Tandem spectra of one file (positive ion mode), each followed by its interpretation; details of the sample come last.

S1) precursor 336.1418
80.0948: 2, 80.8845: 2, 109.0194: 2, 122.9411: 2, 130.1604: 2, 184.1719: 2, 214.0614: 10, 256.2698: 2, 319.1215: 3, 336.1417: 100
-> Tentative composition C16H19N5NaO2+. A better scan would help confirm this. Retention time: 1.5 min.

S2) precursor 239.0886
84.9607: 4, 87.0449: 3 (C4H7O2+), 89.0601: 41 (C4H9O2+), 90.0640: 2, 95.0868: 2 (C7H11+), 100.0768: 2, 103.0399: 2 (C4H7O3+), 103.0769: 9 (C5H11O2+), 114.0927: 7, 125.0169: 15, 133.0859: 41, 167.0814: 8, 178.0637: 5, 194.9435: 11, 195.1260: 4, 200.9197: 4, 217.0189: 4, 217.9629: 7, 221.0697: 2, 221.1381: 12, 222.1437: 2, 239.0887: 100 (C10H16NaO5+ (precursor))
-> [M+Na]+ of C10H16O5; best candidate, uncertain: Lactone G (AA-DEG), O=C1CCCCC(=O)OCCOCCO1. Another ion of the same compound would help confirm this. Retention time: 1.5 min.

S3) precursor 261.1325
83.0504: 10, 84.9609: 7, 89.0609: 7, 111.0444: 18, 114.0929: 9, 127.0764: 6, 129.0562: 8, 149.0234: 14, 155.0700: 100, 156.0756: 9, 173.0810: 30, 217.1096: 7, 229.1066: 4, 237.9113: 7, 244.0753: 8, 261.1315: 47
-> Probably not a sample metabolite as such: magnesium adduct ion, MgC12H19N3O2+. Retention time: 1.5 min.

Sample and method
Sample origin: Homo sapiens
Mass spectrometer: Q Exactive
Preparation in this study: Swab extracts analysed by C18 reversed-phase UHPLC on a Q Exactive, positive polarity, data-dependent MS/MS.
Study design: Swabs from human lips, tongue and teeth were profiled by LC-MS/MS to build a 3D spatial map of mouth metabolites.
Method: C18 RP-UHPLC, Q Exactive, positive mode
Material: mouth swab
Study: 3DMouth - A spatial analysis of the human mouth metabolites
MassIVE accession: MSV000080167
